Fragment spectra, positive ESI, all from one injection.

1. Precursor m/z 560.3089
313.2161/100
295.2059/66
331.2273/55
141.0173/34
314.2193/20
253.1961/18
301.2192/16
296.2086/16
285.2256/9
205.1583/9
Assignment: Ion formula probably C27H46NO11+. A better scan would help confirm this.

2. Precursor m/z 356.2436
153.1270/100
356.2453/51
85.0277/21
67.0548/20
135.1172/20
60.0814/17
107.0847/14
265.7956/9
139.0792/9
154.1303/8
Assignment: Low-mass fragments fit 153.1270 C10H17O+. No confident formula. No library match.

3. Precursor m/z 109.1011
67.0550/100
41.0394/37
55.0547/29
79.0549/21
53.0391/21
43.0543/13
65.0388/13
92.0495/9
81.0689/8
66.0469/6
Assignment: Precursor loses C3H6 to 67.0550, C4H8 to 53.0391, C5H8 to 41.0394. Low-mass fragments fit 65.0388 C5H5+, 43.0543 C3H7+. No confident formula. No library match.

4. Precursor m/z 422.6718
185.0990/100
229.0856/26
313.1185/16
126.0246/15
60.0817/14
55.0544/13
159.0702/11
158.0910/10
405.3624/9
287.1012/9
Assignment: Low-mass fragments fit 55.0544 C4H7+. No confident formula. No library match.

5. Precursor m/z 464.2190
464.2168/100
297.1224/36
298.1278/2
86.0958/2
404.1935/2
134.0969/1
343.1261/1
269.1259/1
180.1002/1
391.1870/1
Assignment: C26H30N3O5+; most likely C26H29N3O5 as [M+H]+. No structure assigned. Class: Tetrapyrroles and derivatives. Estimated probability 0.82.
Annotated peaks: 86.0958: C5H12N+ | 297.1224: C17H17N2O3+ | 464.2168: C26H30N3O5+ precursor

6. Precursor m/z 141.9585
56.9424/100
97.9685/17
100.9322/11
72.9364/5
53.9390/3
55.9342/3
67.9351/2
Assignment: Reads as inorganic or metal-containing ion. Estimated probability 0.80.

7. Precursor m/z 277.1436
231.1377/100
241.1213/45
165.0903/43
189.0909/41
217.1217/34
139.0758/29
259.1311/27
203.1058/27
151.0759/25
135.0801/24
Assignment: C16H21O4+; most likely C16H20O4 as [M+H]+. No structure assigned. Estimated probability 0.79.
Ranked candidates: 21% CC1=C(C)C(=O)C(CCC2(C)CCC(=O)O2)=C(C)C1=O as [M+H]+ | 16% CC(=CCC1=C(C)C(=O)C(C)=C(C)C1=O)CCC(=O)O as [M+H]+ | 7% Tocopheronic acid, CC1=C(C)C(=O)C(CCC(C)(O)CCC(=O)O)=C(C)C1=O as [M+H-H2O]+ | 56% none of these
Annotated peaks: 135.0801: C9H11O+ | 139.0758: C8H11O2+ | 151.0759: C9H11O2+ | 165.0903: C10H13O2+ | 189.0909: C12H13O2+ | 203.1058: C13H15O2+ | 217.1217: C14H17O2+ | 231.1377: C15H19O2+ | 241.1213: C16H17O2+

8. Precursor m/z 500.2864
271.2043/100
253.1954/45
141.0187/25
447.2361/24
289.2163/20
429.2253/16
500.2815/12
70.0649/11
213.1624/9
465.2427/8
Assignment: Ion formula probably C25H42NO9+. Estimated probability 0.58.
Ranked candidates for C25H38O9 [M+NH4]+: 23% 11-beta-hydroxyandrosterone-3-glucuronide, CC12CC(O)C3C(CCC4CC(OC5OC(C(=O)O)C(O)C(O)C5O)CCC43C)C1CCC2=O | 77% none of these
Annotated peaks: 141.0187: C6H5O4+ | 253.1954: C19H25+ | 271.2043: C19H27O+ | 289.2163: C19H29O2+ | 429.2253: C25H33O6+ | 447.2361: C25H35O7+ | 500.2815: C25H42NO9+ precursor

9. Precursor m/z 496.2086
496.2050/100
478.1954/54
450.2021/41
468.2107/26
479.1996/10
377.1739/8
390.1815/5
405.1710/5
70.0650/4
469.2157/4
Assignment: C26H30N3O7+; most likely C26H29N3O7 as [M+H]+. No structure assigned. Estimated probability 0.80.
Annotated peaks: 70.0650: C4H8N+ | 377.1739: C24H25O4+ | 390.1815: C23H24N3O3+ | 450.2021: C25H28N3O5+ | 478.1954: C26H28N3O6+ | 496.2050: C26H30N3O7+ precursor

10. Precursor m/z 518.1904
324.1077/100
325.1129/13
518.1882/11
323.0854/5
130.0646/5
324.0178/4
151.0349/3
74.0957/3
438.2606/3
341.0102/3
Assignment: Tentative formulas, best first: C26H29N3NaO7+ 0.13. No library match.

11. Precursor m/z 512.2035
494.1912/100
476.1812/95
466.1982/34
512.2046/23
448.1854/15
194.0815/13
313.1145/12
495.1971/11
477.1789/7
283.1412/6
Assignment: Ion formula probably C26H30N3O8+. Estimated probability 0.73.
Annotated peaks: 194.0815: C10H12NO3+ | 313.1145: C14H19NO7+• | 448.1854: C25H26N3O5+ | 476.1812: C26H26N3O6+ | 494.1912: C26H28N3O7+ | 512.2046: C26H30N3O8+ precursor

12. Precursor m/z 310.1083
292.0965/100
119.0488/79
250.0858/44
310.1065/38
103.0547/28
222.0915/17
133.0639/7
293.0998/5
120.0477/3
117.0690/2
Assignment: [M+H]+ of C18H15NO4; best candidate, uncertain: O=C(O)CCc1nc(-c2ccc(O)cc2)c(-c2ccccc2)o1. Class: Azoles. Estimated probability 0.54.
Ranked candidates for C18H15NO4 [M+H]+: 54% O=C(O)CCc1nc(-c2ccc(O)cc2)c(-c2ccccc2)o1 | 11% O=C(O)CCc1nc(-c2ccccc2)c(-c2ccc(O)cc2)o1 | 35% none of these
Annotated peaks: 103.0547: C8H7+ | 119.0488: C8H7O+ | 133.0639: C9H9O+ | 222.0915: C15H12NO+ | 250.0858: C16H12NO2+ | 292.0965: C18H14NO3+ | 310.1065: C18H16NO4+ precursor

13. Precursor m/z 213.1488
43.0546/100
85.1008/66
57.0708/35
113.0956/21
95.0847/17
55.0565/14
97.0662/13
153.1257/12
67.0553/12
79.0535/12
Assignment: Ion formula probably C12H21O3+. The call may need more than this one scan. Estimated probability 0.84.
Annotated peaks: 43.0546: C3H7+ | 57.0708: C4H9+ | 79.0535: C6H7+ | 85.1008: C6H13+ | 95.0847: C7H11+ | 113.0956: C7H13O+

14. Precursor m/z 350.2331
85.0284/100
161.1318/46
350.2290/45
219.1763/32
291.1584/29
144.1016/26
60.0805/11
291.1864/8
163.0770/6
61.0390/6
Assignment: C20H32NO4+; most likely C20H31NO4 as [M+H]+. No structure assigned. Estimated probability 0.72.
Ranked candidates for C20H31NO4 [M+H]+: 15% CC(C)Cc1ccc(C(C)C(=O)OC(CC(=O)[O-])C[N+](C)(C)C)cc1 (in silico) | 85% none of these
Annotated peaks: 60.0805: C3H10N+ | 85.0284: C4H5O2+ | 144.1016: C7H14NO2+ | 161.1318: C12H17+ | 291.1584: C17H23O4+ | 350.2290: C20H32NO4+ precursor

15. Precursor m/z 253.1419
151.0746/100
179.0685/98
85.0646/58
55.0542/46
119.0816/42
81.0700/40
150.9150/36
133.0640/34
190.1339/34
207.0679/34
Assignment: Ion formula probably C12H22NaO4+. The call may need more than this one scan. Estimated probability 0.54.
Annotated peaks: 55.0542: C4H7+ | 81.0700: C6H9+ | 85.0646: C5H9O+ | 133.0640: C9H9O+ | 151.0746: C9H11O2+ | 179.0685: C8H12NaO3+

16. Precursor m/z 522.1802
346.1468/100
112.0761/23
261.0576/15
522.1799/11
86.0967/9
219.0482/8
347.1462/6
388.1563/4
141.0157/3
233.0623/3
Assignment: Ion formula probably C25H32NO9S+. Estimated probability 0.71.
Annotated peaks: 86.0967: C5H12N+ | 112.0761: C6H10NO+ | 261.0576: C14H13O3S+ | 346.1468: C19H24NO3S+ | 347.1462: C23H23OS+ | 388.1563: C21H26NO4S+ | 522.1799: C25H32NO9S+ precursor

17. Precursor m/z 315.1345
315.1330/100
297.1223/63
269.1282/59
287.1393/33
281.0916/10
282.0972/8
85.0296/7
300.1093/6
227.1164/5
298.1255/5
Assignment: Ion formula probably C17H19N2O4+. The call may need more than this one scan. Estimated probability 0.73.
Ranked candidates for C17H18N2O4 [M+H]+: 11% C=CC1=C(C)C(=O)NC1=Cc1[nH]c(C=O)c(CCC(=O)O)c1C | 6% C=CC1=C(C)C(=Cc2[nH]c(C=O)c(CCC(=O)O)c2C)NC1=O | 83% none of these
Annotated peaks: 269.1282: C16H17N2O2+ | 281.0916: C16H13N2O3+ | 287.1393: C16H19N2O3+ | 297.1223: C17H17N2O3+ | 315.1330: C17H19N2O4+ precursor

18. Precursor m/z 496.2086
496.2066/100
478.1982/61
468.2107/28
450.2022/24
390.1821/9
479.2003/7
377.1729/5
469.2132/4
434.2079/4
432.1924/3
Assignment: C26H30N3O7+; most likely C26H29N3O7 as [M+H]+. No structure assigned.

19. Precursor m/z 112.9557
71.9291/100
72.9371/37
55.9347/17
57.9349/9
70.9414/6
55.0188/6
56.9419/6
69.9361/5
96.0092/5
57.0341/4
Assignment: Reads as inorganic or metal-containing ion. Estimated probability 0.80.

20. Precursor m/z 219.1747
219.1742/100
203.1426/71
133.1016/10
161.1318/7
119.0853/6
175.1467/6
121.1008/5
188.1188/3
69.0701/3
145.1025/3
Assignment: [M+H-H2O]+ of C15H24O2; best candidate, uncertain: 3,5-Di-tert-butyl-4-hydroxybenzyl alcohol, CC(C)(C)c1cc(CO)cc(C(C)(C)C)c1O. Class: Benzene and substituted derivatives. Estimated probability 0.65.
Ranked candidates for C15H24O2 [M+H-H2O]+: 65% 3,5-Di-tert-butyl-4-hydroxybenzyl alcohol, CC(C)(C)c1cc(CO)cc(C(C)(C)C)c1O | 3% 2,6-di-tert-butyl-4-methoxyphenol, COc1cc(C(C)(C)C)c(O)c(C(C)(C)C)c1 | 32% none of these
Annotated peaks: 69.0701: C5H9+ | 119.0853: C9H11+ | 121.1008: C9H13+ | 133.1016: C10H13+ | 161.1318: C12H17+ | 203.1426: C14H19O+ | 219.1742: C15H23O+ precursor

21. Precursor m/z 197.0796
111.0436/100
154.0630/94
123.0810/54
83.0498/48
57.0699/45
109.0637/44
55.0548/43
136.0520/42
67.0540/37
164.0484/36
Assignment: Low-mass fragments fit 111.0436 C6H7O2+, 67.0540 C5H7+, 57.0699 C4H9+. No confident formula. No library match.

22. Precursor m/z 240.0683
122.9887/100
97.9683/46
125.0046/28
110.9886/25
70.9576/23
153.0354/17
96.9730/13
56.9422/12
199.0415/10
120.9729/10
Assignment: Reads as iron adduct ion (FeC10H18NO2+). Estimated probability 0.81.

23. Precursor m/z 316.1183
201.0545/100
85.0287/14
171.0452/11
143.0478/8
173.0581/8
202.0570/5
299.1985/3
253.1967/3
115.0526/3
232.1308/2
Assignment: Tentative formulas, best first: C17H18NO5+ 0.69. The first would be C17H17NO5 as [M+H]+. If C17H18NO5+: fragment formulas: 201.0545 C12H9O3+, 85.0287 C4H5O2+. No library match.

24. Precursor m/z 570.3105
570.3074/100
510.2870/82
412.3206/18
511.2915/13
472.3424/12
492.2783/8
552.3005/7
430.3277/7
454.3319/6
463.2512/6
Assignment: C29H48NO8S+; most likely C29H47NO8S as [M+H]+. No structure assigned. Class: Steroids and steroid derivatives. Estimated probability 0.84.
Annotated peaks: 412.3206: C27H42NO2+ | 463.2512: C26H39O5S+ | 472.3424: C29H46NO4+ | 492.2783: C27H42NO5S+ | 510.2870: C27H44NO6S+ | 570.3074: C29H48NO8S+ precursor

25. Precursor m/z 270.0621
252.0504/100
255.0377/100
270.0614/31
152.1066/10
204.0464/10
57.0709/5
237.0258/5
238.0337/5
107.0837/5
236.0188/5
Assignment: Ion formula probably C12H16NO2S2+. Estimated probability 0.73.
Annotated peaks: 152.1066: C9H14NO+ | 236.0188: C11H10NOS2+ | 252.0504: C12H14NOS2+ | 255.0377: C11H13NO2S2+• | 270.0614: C12H16NO2S2+ precursor

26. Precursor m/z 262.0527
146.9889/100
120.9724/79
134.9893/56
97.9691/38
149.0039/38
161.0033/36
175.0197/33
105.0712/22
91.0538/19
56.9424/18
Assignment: Reads as iron adduct ion (FeC12H16NO2+). Estimated probability 0.82.

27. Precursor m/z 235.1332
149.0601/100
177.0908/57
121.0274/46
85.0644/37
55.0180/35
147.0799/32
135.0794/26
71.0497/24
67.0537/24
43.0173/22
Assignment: C14H19O3+; most likely C14H18O3 as [M+H]+. No structure assigned. Class: Organooxygen compounds. Estimated probability 0.90.
Ranked candidates for C14H18O3 [M+H]+: 47% 1-(4-ethoxyphenyl)hexane-1,5-dione, CCOc1ccc(C(=O)CCCC(C)=O)cc1 | 53% none of these
Annotated peaks: 43.0173: C2H3O+ | 55.0180: C3H3O+ | 67.0537: C5H7+ | 71.0497: C4H7O+ | 85.0644: C5H9O+ | 121.0274: C7H5O2+ | 135.0794: C9H11O+ | 147.0799: C10H11O+ | 149.0601: C9H9O2+ | 177.0908: C11H13O2+

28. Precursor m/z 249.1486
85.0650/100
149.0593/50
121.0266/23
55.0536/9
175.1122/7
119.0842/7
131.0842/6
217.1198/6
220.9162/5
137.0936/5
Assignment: Low-mass fragments fit 85.0650 C5H9O+. Tentative formulas, best first: C15H21O3+ 0.32. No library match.

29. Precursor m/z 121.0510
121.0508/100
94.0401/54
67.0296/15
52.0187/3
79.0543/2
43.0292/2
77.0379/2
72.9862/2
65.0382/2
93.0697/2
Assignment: [M+H]+ of C5H4N4, probably Purine, c1ncc2nc[nH]c2n1. Estimated probability 0.85.
Ranked candidates for C5H4N4 [M+H]+: 85% Purine, c1ncc2nc[nH]c2n1 | 15% none of these
Annotated peaks: 52.0187: C3H2N+ | 67.0296: C3H3N2+ | 94.0401: C4H4N3+ | 121.0508: C5H5N4+ precursor

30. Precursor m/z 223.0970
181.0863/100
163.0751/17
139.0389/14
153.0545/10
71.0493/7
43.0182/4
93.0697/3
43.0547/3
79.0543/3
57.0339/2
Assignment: Ion formula C12H15O4+; adduct and structure open. Class: Fatty Acyls. Estimated probability 1.00.
Ranked candidates for C12H16O5 [M+H-H2O]+: 30% CMPF, CCCc1oc(CCC(=O)O)c(C(=O)O)c1C | 70% none of these
Annotated peaks: 71.0493: C4H7O+ | 139.0389: C7H7O3+ | 153.0545: C8H9O3+ | 163.0751: C10H11O2+ | 181.0863: C10H13O3+

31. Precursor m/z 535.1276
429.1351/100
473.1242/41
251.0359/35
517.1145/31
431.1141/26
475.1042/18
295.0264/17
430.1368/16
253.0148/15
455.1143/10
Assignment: Precursor loses H2O to 517.1145, C2H4O2 to 475.1042. Tentative formulas, best first: C27H24N2O8P+ 0.17. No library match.

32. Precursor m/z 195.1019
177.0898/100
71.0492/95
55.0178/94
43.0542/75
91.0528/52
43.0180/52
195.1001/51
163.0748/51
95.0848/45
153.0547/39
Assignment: C11H15O3+; most likely C11H14O3 as [M+H]+. No structure assigned. Estimated probability 0.85.
Annotated peaks: 43.0180: C2H3O+ | 43.0542: C3H7+ | 55.0178: C3H3O+ | 71.0492: C4H7O+ | 95.0848: C7H11+ | 153.0547: C8H9O3+ | 163.0748: C10H11O2+ | 177.0898: C11H13O2+ | 195.1001: C11H15O3+ precursor

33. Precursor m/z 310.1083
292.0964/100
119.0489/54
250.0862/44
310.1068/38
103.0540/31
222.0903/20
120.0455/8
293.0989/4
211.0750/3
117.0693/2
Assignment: [M+H]+ of C18H15NO4; best candidate, uncertain: O=C(O)CCc1nc(-c2ccc(O)cc2)c(-c2ccccc2)o1. Class: Azoles. Estimated probability 0.54.
Ranked candidates for C18H15NO4 [M+H]+: 54% O=C(O)CCc1nc(-c2ccc(O)cc2)c(-c2ccccc2)o1 | 11% O=C(O)CCc1nc(-c2ccccc2)c(-c2ccc(O)cc2)o1 | 35% none of these
Annotated peaks: 103.0540: C8H7+ | 119.0489: C8H7O+ | 222.0903: C15H12NO+ | 250.0862: C16H12NO2+ | 292.0964: C18H14NO3+ | 310.1068: C18H16NO4+ precursor

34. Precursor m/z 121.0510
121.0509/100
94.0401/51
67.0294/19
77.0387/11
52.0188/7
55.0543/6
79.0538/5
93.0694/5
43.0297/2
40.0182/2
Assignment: [M+H]+ of C5H4N4; best candidate, uncertain: Purine, c1ncc2nc[nH]c2n1. The call may need more than this one scan. Estimated probability 0.59.
Ranked candidates for C5H4N4 [M+H]+: 59% Purine, c1ncc2nc[nH]c2n1 | 41% none of these
Annotated peaks: 40.0182: C2H2N+ | 52.0188: C3H2N+ | 67.0294: C3H3N2+ | 94.0401: C4H4N3+ | 121.0509: C5H5N4+ precursor

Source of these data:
Species: Homo sapiens
Mass spectrometer: 6545 Q-TOF LC/MS
Study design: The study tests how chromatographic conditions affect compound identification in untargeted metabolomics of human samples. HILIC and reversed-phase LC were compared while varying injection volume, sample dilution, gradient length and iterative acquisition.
Run details: dose: 15 uL injection
Title: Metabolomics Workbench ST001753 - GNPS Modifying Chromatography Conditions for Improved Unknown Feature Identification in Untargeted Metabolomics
